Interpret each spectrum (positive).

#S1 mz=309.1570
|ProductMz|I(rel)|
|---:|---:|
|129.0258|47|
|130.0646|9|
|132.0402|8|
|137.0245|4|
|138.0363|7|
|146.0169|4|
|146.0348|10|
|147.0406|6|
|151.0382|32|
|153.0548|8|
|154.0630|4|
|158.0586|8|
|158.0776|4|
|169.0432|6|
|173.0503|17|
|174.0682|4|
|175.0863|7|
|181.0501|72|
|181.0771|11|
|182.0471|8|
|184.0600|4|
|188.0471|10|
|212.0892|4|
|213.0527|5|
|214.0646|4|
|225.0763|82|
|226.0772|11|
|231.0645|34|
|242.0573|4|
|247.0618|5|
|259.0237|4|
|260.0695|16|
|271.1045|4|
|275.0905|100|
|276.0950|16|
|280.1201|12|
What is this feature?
By mass alone: 130.0646 C9H8N+. It comes off at 2.3 min.

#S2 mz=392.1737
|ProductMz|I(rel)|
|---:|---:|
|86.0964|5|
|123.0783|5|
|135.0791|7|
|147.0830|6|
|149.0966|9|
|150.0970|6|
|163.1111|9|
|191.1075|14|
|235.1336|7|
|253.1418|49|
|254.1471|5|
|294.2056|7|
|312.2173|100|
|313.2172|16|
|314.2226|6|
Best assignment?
By mass alone: 163.1111 C11H15O+. Tentative formulas, best first: C17H30NO7S+ (score 0.14, explains 52%). It comes off at 2.5 min.

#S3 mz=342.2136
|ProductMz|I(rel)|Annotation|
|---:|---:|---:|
|70.0652|60|C4H8N+|
|84.0803|9|C5H10N+|
|86.0960|64|C5H12N+|
|112.0854|27||
|115.0878|10||
|129.1036|10||
|136.0743|8|C8H10NO+|
|140.0826|13||
|141.1020|12|C7H13N2O+|
|157.1067|19||
|167.0866|14||
|183.1125|12|C9H15N2O2+|
|183.1499|56||
|184.1263|17||
|185.1028|29|C7H13N4O2+|
|195.0750|9|C9H11N2O3+|
|197.0793|25|C10H13O4+|
|200.1395|32|C9H18N3O2+|
|209.1007|12||
|211.1455|19||
|212.1030|14|C9H14N3O3+|
|212.1452|8||
|226.1301|25||
|227.1494|16|C10H19N4O2+|
|228.1342|8||
|241.1409|12|C11H19N3O3+•|
|253.1655|100|C12H21N4O2+ (C3H7NO2 lost)|
|254.1232|16|C10H16N5O3+ (C5H12O lost)|
|254.1699|25||
|255.1122|9||
|270.1909|19|C12H24N5O2+ (C3H4O2 lost)|
|271.1533|14|C15H19N4O+ (H9NO3 lost)|
|283.6897|10||
|287.2200|8||
|299.1458|12||
|339.2147|17||
Annotation?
Best ion formula, uncertain: C15H28N5O4+. Estimated probability 0.56. It comes off at 2.8 min.

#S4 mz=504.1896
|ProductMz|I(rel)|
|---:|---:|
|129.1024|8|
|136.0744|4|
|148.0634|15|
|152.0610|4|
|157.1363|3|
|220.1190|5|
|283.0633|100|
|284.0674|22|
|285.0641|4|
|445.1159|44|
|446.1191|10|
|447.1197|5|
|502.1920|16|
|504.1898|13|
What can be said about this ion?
Neutral losses: C3H9N to 445.1159. By mass alone: 129.1024 C6H13N2O+. It comes off at 2.9 min.

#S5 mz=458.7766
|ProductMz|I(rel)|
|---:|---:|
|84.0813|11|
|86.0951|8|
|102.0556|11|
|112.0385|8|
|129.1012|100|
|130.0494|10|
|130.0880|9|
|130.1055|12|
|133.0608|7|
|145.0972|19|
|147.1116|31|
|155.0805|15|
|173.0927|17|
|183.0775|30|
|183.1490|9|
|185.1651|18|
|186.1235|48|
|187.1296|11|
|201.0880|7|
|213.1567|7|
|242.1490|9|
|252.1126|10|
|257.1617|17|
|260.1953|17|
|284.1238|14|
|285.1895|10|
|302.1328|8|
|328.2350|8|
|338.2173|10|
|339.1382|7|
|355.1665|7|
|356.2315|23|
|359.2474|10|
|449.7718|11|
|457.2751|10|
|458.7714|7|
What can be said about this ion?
By mass alone: 130.0494 C5H8NO3+, 112.0385 C5H6NO2+. It comes off at 3.0 min.

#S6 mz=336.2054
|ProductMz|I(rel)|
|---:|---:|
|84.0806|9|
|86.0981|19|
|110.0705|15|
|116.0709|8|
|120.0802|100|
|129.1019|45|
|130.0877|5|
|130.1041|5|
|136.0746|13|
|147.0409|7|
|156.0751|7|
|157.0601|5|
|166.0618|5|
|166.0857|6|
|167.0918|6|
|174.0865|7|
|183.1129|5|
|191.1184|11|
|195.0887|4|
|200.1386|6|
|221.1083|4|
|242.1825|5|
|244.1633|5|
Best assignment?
By mass alone: 174.0865 C6H12N3O3+, 129.1019 C6H13N2O+, 120.0802 C8H10N+, 116.0709 C5H10NO2+, 110.0705 C5H8N3+, 84.0806 C5H10N+. Commonly read as 120.0802 (phenylalanine immonium), 110.0705 (histidine immonium), though other structures fit. It comes off at 3.2 min.

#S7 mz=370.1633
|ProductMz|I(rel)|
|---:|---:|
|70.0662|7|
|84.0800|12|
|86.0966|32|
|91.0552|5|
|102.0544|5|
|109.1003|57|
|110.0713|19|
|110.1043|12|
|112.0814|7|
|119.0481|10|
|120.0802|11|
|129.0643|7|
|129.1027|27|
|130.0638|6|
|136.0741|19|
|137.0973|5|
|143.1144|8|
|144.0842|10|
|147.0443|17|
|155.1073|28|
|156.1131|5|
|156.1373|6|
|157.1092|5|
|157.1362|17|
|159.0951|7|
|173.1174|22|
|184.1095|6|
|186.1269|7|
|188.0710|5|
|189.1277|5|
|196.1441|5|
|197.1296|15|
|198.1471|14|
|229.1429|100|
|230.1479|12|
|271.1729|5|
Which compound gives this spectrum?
Neutral losses: C2H8NO4P to 229.1429. By mass alone: 173.1174 C9H17O3+, 120.0802 C8H10N+, 109.1003 C8H13+, 102.0544 C4H8NO2+, 86.0966 C5H12N+, 84.0800 C5H10N+. Commonly read as 86.0966 (leucine or isoleucine immonium), though other structures fit. It comes off at 3.3 min.

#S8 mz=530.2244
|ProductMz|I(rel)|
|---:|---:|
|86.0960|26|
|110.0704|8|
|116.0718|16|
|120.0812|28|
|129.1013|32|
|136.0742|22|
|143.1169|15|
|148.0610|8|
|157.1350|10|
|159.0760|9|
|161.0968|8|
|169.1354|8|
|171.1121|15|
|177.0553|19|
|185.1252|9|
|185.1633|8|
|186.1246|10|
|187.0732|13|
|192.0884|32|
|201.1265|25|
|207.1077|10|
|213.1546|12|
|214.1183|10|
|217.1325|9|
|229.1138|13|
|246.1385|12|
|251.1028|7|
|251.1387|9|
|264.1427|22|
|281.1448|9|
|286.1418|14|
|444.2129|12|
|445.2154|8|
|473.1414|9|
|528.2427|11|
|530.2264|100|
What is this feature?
By mass alone: 171.1121 C8H15N2O2+, 159.0760 C6H11N2O3+, 110.0704 C5H8N3+, 86.0960 C5H12N+. Commonly read as 110.0704 (histidine immonium), though other structures fit. It comes off at 3.4 min.

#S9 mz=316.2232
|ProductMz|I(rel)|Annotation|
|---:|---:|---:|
|70.0673|4||
|84.0432|5|C4H6NO+|
|84.0804|7|C5H10N+|
|86.0965|100|C5H12N+|
|87.0967|7||
|99.0925|4||
|110.0698|8||
|116.0713|3||
|120.0795|19|C8H10N+|
|121.0832|3||
|129.1018|16|C6H13N2O+|
|130.0657|4||
|132.1008|5|C6H14NO2+|
|136.0725|4||
|144.0794|11|C10H10N+|
|146.0605|10|C9H8NO+|
|149.0593|8|C9H9O2+|
|157.1338|79|C8H17N2O+|
|158.1356|7||
|159.0893|5||
|170.0629|3||
|185.1290|8||
|186.1253|3||
|188.0691|17||
|205.0940|3||
|233.1315|3||
What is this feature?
C15H30N3O4+; most likely C15H29N3O4 as [M+H]+. No structure assigned. This scan alone may not settle the call. Estimated probability 0.93. It comes off at 3.5 min.
Possible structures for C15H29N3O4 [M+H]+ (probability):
  Leu-Ala-Leu, CC(C)CC(N)C(=O)NC(C)C(=O)NC(CC(C)C)C(=O)O (12%)
  none of these (88%)

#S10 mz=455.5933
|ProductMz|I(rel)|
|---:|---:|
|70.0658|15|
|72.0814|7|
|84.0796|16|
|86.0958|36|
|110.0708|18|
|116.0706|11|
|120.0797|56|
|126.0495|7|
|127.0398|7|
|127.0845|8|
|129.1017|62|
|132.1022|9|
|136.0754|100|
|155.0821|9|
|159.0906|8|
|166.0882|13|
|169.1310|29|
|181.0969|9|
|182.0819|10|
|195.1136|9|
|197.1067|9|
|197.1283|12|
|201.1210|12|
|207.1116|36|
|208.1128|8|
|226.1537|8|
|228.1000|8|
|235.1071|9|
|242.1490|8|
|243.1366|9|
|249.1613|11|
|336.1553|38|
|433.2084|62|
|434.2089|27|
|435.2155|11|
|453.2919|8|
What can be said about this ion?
By mass alone: 159.0906 C10H11N2+, 136.0754 C8H10NO+, 129.1017 C6H13N2O+, 120.0797 C8H10N+, 116.0706 C5H10NO2+, 110.0708 C5H8N3+, 86.0958 C5H12N+. Commonly read as 136.0754 (tyrosine immonium), 120.0797 (phenylalanine immonium), 110.0708 (histidine immonium), though other structures fit. It comes off at 3.5 min.

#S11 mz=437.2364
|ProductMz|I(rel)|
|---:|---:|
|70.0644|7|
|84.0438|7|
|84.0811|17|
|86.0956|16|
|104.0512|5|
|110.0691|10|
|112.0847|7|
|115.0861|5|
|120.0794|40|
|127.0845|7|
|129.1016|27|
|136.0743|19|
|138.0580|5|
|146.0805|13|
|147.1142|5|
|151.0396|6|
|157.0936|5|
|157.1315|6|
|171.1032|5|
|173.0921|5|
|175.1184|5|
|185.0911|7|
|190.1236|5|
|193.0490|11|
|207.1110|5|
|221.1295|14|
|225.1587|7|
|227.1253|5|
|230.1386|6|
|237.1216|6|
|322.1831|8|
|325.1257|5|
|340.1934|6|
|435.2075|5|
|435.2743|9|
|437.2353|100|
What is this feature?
By mass alone: 146.0805 C6H12NO3+, 129.1016 C6H13N2O+, 115.0861 C5H11N2O+, 86.0956 C5H12N+, 84.0811 C5H10N+, 84.0438 C4H6NO+, 70.0644 C4H8N+. Commonly read as 86.0956 (leucine or isoleucine immonium), 84.0811 (lysine or pipecolate immonium), 84.0438 (glutamate or glutamine fragment), though other structures fit. It comes off at 3.5 min.

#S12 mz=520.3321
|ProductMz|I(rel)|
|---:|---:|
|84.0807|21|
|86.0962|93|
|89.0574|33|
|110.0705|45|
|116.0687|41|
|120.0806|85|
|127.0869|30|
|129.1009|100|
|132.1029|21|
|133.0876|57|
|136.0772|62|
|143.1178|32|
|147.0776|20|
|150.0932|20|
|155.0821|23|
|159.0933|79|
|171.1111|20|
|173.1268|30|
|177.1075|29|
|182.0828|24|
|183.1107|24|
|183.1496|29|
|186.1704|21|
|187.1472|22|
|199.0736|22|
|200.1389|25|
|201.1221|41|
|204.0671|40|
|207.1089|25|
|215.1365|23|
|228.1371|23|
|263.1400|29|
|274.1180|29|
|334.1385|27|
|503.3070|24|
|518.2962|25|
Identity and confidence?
Ion formula C22H50NO12+; adduct and structure open. This scan alone may not settle the call. Much of the strong signal is not assigned to this ion. It comes off at 3.7 min.

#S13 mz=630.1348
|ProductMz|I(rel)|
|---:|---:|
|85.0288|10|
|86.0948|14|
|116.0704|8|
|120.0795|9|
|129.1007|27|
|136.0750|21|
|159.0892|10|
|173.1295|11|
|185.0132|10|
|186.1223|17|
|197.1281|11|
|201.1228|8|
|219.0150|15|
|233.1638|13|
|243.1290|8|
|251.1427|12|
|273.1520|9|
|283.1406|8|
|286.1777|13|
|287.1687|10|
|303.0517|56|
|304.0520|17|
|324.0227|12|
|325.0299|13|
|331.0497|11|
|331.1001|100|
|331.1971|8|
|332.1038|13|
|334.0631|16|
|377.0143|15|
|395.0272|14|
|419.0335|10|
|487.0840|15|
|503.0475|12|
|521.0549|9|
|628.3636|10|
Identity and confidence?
By mass alone: 136.0750 C8H10NO+, 116.0704 C5H10NO2+, 85.0288 C4H5O2+. Commonly read as 136.0750 (tyrosine immonium), though other structures fit. It comes off at 3.8 min.

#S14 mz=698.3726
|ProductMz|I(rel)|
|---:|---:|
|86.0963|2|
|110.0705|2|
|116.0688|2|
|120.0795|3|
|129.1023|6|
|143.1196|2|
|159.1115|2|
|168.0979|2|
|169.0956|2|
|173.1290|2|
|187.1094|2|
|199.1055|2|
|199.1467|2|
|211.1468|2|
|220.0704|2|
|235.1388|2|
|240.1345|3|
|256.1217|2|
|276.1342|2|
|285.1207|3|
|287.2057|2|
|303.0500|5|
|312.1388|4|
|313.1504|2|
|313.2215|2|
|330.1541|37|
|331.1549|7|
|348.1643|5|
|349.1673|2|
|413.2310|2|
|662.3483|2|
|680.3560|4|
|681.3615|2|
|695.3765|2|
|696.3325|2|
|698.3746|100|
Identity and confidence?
By mass alone: 129.1023 C6H13N2O+, 110.0705 C5H8N3+, 86.0963 C5H12N+. It comes off at 3.8 min.

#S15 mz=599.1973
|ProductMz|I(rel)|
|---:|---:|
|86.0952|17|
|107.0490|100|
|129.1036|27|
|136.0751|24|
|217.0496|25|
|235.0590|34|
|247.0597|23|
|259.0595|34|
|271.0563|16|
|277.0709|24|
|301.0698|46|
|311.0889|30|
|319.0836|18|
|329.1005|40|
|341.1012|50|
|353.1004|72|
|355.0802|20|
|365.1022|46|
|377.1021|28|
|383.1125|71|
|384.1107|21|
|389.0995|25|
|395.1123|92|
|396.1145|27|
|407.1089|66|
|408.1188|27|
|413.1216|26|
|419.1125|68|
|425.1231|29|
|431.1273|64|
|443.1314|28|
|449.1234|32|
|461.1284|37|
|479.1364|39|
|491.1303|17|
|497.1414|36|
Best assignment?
By mass alone: 136.0751 C8H10NO+, 107.0490 C7H7O+. Commonly read as 136.0751 (tyrosine immonium), though other structures fit. It comes off at 3.8 min.

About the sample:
Source given for the study: food fermentation metagenome
Acquired on: maXis
Preparation in this study: Standard ethanol extraction; C18 reversed-phase UHPLC, Bruker maXis Impact, positive polarity data-dependent LC-MS/MS.
Method: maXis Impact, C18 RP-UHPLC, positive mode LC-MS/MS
Extract: ethanol
Dose: 7 uL injection
Project: GFOP - Food - Plate4 fermented
